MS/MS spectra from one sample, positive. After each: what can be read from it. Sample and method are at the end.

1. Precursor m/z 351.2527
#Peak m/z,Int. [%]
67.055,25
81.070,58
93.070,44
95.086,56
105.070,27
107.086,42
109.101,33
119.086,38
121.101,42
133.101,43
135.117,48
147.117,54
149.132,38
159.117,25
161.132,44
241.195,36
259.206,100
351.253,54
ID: A weak lead: MG 18:4, C21H34O4, [M+H]+. tR 335 s.
Fragment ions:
67.055: C5H7+
81.070: C6H9+
93.070: C7H9+
95.086: C7H11+
105.070: C8H9+
107.086: C8H11+
109.101: C8H13+
119.086: C9H11+
149.132: C11H17+
241.195: C18H25+
259.206: C18H27O+ (C3H8O3 lost)
351.253: precursor

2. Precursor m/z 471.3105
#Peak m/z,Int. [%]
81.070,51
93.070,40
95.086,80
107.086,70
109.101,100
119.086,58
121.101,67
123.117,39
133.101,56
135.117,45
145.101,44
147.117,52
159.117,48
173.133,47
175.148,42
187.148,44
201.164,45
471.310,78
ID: Tentative composition C27H44NaO5+. This ion alone may not settle the call. tR 339 s.
Fragment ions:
81.070: C6H9+
93.070: C7H9+
95.086: C7H11+
107.086: C8H11+
109.101: C8H13+
119.086: C9H11+
175.148: C13H19+
187.148: C14H19+
201.164: C15H21+
471.310: precursor

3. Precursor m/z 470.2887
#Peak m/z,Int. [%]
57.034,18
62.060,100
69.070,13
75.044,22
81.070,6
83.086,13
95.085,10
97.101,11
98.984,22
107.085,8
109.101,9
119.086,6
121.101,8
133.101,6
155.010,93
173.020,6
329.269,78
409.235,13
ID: A weak lead: LPE 16:0;O, C21H44NO8P, [M+H]+. tR 340 s.
Fragment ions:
57.034: C3H5O+
62.060: C2H8NO+
69.070: C5H9+
75.044: C3H7O2+
81.070: C6H9+
83.086: C6H11+
95.085: C7H11+
97.101: C7H13+
98.984: H4O4P+
107.085: C8H11+
109.101: C8H13+
119.086: C9H11+
155.010: C3H8O5P+
173.020: C3H10O6P+
329.269: C19H37O4+
409.235: C19H38O7P+ (C2H7NO lost)

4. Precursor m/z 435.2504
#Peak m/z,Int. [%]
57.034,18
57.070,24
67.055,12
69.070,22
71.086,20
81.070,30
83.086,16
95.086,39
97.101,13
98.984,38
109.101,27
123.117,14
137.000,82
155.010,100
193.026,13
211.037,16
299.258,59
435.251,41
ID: A weak lead: LPG 15:0, C21H43O9P, [M+H-2H2O]+. tR 343 s.
Fragment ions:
57.034: C3H5O+
57.070: C4H9+
67.055: C5H7+
69.070: C5H9+
71.086: C5H11+
81.070: C6H9+
83.086: C6H11+
95.086: C7H11+
97.101: C7H13+
98.984: H4O4P+
109.101: C8H13+
137.000: C3H6O4P+
155.010: C3H8O5P+
193.026: C6H10O5P+
211.037: C6H12O6P+
299.258: C18H35O3+
435.251: precursor

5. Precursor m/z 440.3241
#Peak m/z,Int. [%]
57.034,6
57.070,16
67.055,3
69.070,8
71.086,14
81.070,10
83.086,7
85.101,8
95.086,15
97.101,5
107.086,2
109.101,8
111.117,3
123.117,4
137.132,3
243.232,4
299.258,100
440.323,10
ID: Tentative composition C29H43O3+. What was isolated is the M+1 isotope of that ion. tR 344 s.

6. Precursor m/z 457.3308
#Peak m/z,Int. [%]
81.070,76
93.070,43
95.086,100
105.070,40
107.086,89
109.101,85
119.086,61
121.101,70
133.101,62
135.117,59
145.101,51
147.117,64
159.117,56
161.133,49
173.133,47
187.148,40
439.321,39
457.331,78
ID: The ion is C29H45O4+. A better scan would help confirm this. tR 345 s.
Fragment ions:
81.070: C6H9+
93.070: C7H9+
95.086: C7H11+
105.070: C8H9+
107.086: C8H11+
109.101: C8H13+
119.086: C9H11+
187.148: C14H19+
439.321: C29H43O3+ (H2O lost)
457.331: precursor

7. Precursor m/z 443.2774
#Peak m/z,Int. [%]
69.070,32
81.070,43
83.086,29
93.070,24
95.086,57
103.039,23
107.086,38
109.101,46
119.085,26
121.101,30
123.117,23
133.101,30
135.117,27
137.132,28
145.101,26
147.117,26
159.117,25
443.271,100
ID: Low-mass fragments fit 137.132 C10H17+, 119.085 C9H11+, 109.101 C8H13+, 107.086 C8H11+, 103.039 C4H7O3+, 95.086 C7H11+, 93.070 C7H9+, 83.086 C6H11+, 81.070 C6H9+, 69.070 C5H9+. Tentative formulas, best first: C20H44O8P+, score 0.09. tR 348 s.

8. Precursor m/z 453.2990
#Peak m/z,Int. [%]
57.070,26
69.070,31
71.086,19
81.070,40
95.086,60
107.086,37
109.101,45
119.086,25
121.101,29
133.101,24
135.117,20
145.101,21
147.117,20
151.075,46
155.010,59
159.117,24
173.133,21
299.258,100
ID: Tentative composition C27H42NaO4+. This ion alone may not settle the call. tR 353 s.
Fragment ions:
57.070: C4H9+
69.070: C5H9+
71.086: C5H11+
81.070: C6H9+
95.086: C7H11+
107.086: C8H11+
109.101: C8H13+
119.086: C9H11+
151.075: C9H11O2+
299.258: C18H35O3+

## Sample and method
Source given for the study: environmental samples
Instrument: Q Exactive
Study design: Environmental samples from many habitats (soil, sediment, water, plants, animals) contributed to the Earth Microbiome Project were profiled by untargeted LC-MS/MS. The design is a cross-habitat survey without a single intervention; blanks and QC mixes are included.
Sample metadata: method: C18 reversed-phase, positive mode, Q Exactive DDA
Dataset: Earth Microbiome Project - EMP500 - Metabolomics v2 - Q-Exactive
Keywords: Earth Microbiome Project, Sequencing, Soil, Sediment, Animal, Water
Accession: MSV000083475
